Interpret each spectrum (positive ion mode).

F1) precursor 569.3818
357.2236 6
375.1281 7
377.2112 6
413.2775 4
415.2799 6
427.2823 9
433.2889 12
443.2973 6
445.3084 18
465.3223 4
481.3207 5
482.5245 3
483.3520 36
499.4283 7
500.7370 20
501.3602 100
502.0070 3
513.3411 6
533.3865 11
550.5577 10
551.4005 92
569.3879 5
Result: Ion formula C35H53O6+; adduct and structure open. This scan alone may not settle the call. Some main peaks are unassigned, so the spectrum may be mixed. Retention time: 6.9 min.

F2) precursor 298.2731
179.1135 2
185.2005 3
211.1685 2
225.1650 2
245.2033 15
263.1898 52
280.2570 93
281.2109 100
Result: Best ion formula, uncertain: C18H36NO2+. Some main peaks are unassigned, so the spectrum may be mixed. Retention time: 6.9 min.

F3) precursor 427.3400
95.0850 18 C7H11+
97.1006 11 C7H13+
109.1008 17 C8H13+
121.1008 11 C9H13+
123.1165 11 C9H15+
135.1165 14 C10H15+
139.1115 9 C9H15O+
149.1322 13 C11H17+
153.1271 9 C10H17O+
163.1478 9 C12H19+
167.1427 8 C11H19O+
177.1634 7 C13H21+
247.0959 7
289.2881 13 C21H37+
303.1585 50
307.2988 20 C21H39O+
317.2832 17 C22H37O+
335.2937 34 C22H39O2+
353.3044 26 C22H41O3+
371.3143 17 C22H43O4+
409.3313 14 C25H45O4+
427.3412 100 C25H47O5+ (precursor)
Result: Best ion formula, uncertain: C25H47O5+. Estimated probability 0.80. Retention time: 6.9 min.

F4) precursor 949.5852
251.0462 3
307.1084 21 C16H20O4P+
363.1711 100 C20H28O4P+
419.2334 26 C24H36O4P+
475.2956 3
Result: Best ion formula, uncertain: C56H87O8P2+. Estimated probability 0.76. Retention time: 7.0 min.
Structure candidates for C28H43O4P [2M+H]+, most likely first: bis(2,4-ditert-butylphenyl) hydrogen phosphate, CC(C)(C)c1ccc(OP(=O)(O)Oc2ccc(C(C)(C)C)cc2C(C)(C)C)c(C(C)(C)C)c1 0.30; bis(2,6-ditert-butylphenyl) hydrogen phosphate, CC(C)(C)c1cccc(C(C)(C)C)c1OP(=O)(O)Oc1c(C(C)(C)C)cccc1C(C)(C)C 0.06; bis(2,3-ditert-butylphenyl) hydrogen phosphate, CC(C)(C)c1cccc(OP(=O)(O)Oc2cccc(C(C)(C)C)c2C(C)(C)C)c1C(C)(C)C 0.03; not listed 0.61

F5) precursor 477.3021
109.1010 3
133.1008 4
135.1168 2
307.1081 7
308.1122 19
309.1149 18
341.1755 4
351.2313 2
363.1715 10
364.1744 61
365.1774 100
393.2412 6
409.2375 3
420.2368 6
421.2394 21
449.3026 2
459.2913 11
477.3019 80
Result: Precursor loses H2O to 459.2913, C4H8 to 421.2394. Retention time: 7.0 min.

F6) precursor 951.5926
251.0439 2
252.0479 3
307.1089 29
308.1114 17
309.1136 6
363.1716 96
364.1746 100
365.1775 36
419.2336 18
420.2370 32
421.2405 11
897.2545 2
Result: Best ion formula, uncertain: C56H87O8P2+. The selected precursor is its M+2 isotope peak. Estimated probability 0.60. Retention time: 7.0 min.

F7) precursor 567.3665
363.1930 3
373.1474 8
375.2124 10
411.2331 5
413.2571 8
425.2816 3
429.1853 3
431.2560 18
441.2822 11
443.2734 12
463.4056 3
479.3417 5
481.3095 21 C34H41O2+
483.4185 3
497.4139 7
498.5131 8
499.3418 100 C31H47O5+
509.3492 4
511.3387 7 C32H47O5+
531.2805 10
548.6041 11
549.3965 64
Result: Likely formula C35H50O6 ([M+H]+, ion C35H51O6+). This scan alone may not settle the call. Estimated probability 0.79. Retention time: 7.0 min.

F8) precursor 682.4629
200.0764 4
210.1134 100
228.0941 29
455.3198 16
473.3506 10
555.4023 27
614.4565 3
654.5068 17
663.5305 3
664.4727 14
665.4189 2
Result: Ion formula C36H64N3O9+; adduct and structure open. This scan alone may not settle the call. Retention time: 7.0 min.

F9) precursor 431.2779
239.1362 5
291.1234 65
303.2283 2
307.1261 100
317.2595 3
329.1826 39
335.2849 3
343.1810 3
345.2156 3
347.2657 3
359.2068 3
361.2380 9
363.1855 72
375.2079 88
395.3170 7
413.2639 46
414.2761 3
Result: Ion formula C26H39O5+; adduct and structure open. This scan alone may not settle the call. Some main peaks are unassigned, so the spectrum may be mixed. Retention time: 7.1 min.

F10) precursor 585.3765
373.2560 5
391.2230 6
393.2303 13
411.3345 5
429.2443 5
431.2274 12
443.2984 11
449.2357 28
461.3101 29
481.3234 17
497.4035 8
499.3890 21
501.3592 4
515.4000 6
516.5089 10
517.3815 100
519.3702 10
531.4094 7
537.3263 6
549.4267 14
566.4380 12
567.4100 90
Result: Ion formula C35H53O7+; adduct and structure open. This scan alone may not settle the call. Some main peaks are unassigned, so the spectrum may be mixed. Retention time: 7.1 min.

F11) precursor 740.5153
100.1115 4
200.1642 4 C11H22NO2+
210.1485 100 C12H20NO2+
228.1590 45 C12H22NO3+
328.2114 10
428.2642 4 C22H38NO7+
455.3107 15 C24H43N2O6+
555.3633 34 C29H51N2O8+
682.4628 12 C36H64N3O9+
740.5173 11 C38H70N5O9+ (precursor)
Result: Best ion formula, uncertain: C38H70N5O9+. Another ion of the same compound would help confirm this. Estimated probability 0.85. Retention time: 7.1 min.

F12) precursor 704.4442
311.2323 4
312.2357 1
410.3003 3
411.3046 1
509.3684 1
594.4227 1 C34H57N3NaO4+
614.4443 1
704.4413 100 C36H63N3NaO9+ (precursor)
Result: Tentatively Enniatin A, CCC(C)C1C(=O)OC(C(C)C)C(=O)N(C)C(C(C)CC)C(=O)OC(C(C)C)C(=O)N(C)C(C(C)CC)C(=O)OC(C(C)C)C(=O)N1C or a related isomer (C36H63N3O9, [M+Na]+). Likely class: Peptidomimetics. Another ion of the same compound would help confirm this. Estimated probability 0.70. Retention time: 7.1 min.

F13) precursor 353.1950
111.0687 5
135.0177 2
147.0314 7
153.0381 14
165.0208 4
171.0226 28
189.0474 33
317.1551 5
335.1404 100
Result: Ion formula C19H29O6+; adduct and structure open. This scan alone may not settle the call. Some main peaks are unassigned, so the spectrum may be mixed. Retention time: 7.1 min.

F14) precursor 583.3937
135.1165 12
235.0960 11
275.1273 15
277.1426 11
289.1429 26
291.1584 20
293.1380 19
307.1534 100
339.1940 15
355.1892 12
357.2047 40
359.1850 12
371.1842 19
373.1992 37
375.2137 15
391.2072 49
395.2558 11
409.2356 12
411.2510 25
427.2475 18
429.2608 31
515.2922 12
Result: Fragments with one fitting formula: 135.1165 C10H15+. Retention time: 7.1 min.

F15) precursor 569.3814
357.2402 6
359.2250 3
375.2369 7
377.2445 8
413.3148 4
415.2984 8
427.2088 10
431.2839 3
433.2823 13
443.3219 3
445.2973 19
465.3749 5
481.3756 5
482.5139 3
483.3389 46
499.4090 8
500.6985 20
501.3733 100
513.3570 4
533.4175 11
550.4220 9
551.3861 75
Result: Ion formula C35H53O6+; adduct and structure open. This scan alone may not settle the call. Some main peaks are unassigned, so the spectrum may be mixed. Retention time: 7.1 min.

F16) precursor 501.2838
95.0854 5 C7H11+
109.1006 4 C8H13+
111.0799 5 C7H11O+
123.0802 5 C8H11O+
133.1008 22 C10H13+
135.1172 6 C10H15+
147.0801 100 C10H11O+
148.0834 61
149.0954 79 C10H13O+
153.0907 7 C9H13O2+
275.1258 6 C16H19O4+
277.1453 4
289.1393 4
293.1337 4
295.1645 5
309.1286 4
359.1833 8 C21H27O5+
377.1963 8 C21H29O6+
427.2532 5
427.3463 4
470.0132 4
483.3054 7
Result: Likely formula C29H40O7 ([M+H]+, ion C29H41O7+). Estimated probability 0.75. Retention time: 7.2 min.

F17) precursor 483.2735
91.0538 3
93.0695 4 C7H9+
97.0644 7 C6H9O+
107.0853 5 C8H11+
109.0646 7 C7H9O+
111.0438 3
111.0802 26 C7H11O+
125.0959 6 C8H13O+
129.0545 20 C6H9O3+
131.0854 9 C10H11+
133.1010 39 C10H13+
135.0804 6 C9H11O+
137.0959 3
139.0752 8 C8H11O2+
147.0803 100 C10H11O+
149.0959 25 C10H13O+
153.0909 32 C9H13O2+
165.0908 11 C10H13O2+
171.1013 63 C9H15O3+
317.1744 4 C19H25O4+
335.1850 10 C19H27O5+
465.2997 3
Result: Best ion formula, uncertain: C29H39O6+. Estimated probability 0.56. Retention time: 7.2 min.
Structure candidates for C29H38O6 [M+H]+, most likely first: C=CCC1OC(c2ccc(CCC)cc2)OC2C(C(O)CO)OC(c3ccc(CCC)cc3)OC12 0.11; not listed 0.89

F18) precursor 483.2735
133.0422 6
147.0423 4
153.0260 6
171.0442 15 C11H7O2+
255.1299 4
301.1313 7
317.1521 4
319.2357 4
335.1646 100 C22H23O3+
415.2420 3
447.2923 3
465.3158 16
Result: Best ion formula, uncertain: C29H39O6+. Another ion of the same compound would help confirm this. Estimated probability 0.71. Retention time: 7.2 min.

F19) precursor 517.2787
123.1169 6 C9H15+
129.0095 7
133.1008 20 C10H13+
135.1170 7 C10H15+
147.0801 100 C10H11O+
157.1199 5
171.0567 6
234.0311 6
291.1254 7
293.1384 12 C16H21O5+
328.0234 5
343.1892 9 C21H27O4+
393.2266 26 C22H33O6+
415.2476 9 C25H35O5+
429.2652 8
431.2433 12 C25H35O6+
438.3244 6
447.2680 8
449.2521 12 C25H37O7+
481.2930 16
499.3037 22
499.4336 6
Result: Best ion formula, uncertain: C29H41O8+. Estimated probability 0.53. Retention time: 7.2 min.

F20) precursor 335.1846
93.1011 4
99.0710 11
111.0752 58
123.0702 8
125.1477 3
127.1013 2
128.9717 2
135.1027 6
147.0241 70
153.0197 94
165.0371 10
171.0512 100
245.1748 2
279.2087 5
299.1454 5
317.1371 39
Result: Ion formula C19H27O5+; adduct and structure open. Another ion of the same compound would help confirm this. Some main peaks are unassigned, so the spectrum may be mixed. Retention time: 7.2 min.

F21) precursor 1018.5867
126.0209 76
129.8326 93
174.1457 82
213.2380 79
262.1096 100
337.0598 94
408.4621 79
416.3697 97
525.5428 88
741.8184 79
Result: Best ion formula, uncertain: C58H84NO14+. Another ion of the same compound would help confirm this. Retention time: 7.2 min.

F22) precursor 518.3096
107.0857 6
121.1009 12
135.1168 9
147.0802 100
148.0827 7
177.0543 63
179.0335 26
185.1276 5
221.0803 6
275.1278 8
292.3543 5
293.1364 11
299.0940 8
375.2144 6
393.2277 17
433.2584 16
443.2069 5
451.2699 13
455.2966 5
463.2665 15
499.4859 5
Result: Ranked ion formulas (unconfirmed): C29H44NO7+ (score 0.73, explains 80%). If C29H44NO7+: fragment formulas: 463.2665 C26H39O7+, 433.2584 C25H37O6+, 393.2277 C22H33O6+, 375.2144 C22H31O5+, 293.1364 C16H21O5+, 275.1278 C16H19O4+, 221.0803 C12H13O4+, 179.0335 C9H7O4+, 177.0543 C10H9O3+, 147.0802 C10H11O+, 135.1168 C10H15+, 121.1009 C9H13+, 107.0857 C8H11+. Retention time: 7.2 min.

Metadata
Source given for the study: soil microbial community
Acquired on: LTQ Orbitrap Velos Pro
Study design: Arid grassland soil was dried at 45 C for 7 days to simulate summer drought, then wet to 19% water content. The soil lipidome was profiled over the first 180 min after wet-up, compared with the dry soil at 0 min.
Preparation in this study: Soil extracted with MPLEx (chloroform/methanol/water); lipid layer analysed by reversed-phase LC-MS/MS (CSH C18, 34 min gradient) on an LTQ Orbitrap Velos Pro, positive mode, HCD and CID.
Material: arid grassland soil
Time: 30 min after wet-up
Treatment: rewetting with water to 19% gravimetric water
Method: LC-MS/MS positive mode, reversed-phase lipidomics
Data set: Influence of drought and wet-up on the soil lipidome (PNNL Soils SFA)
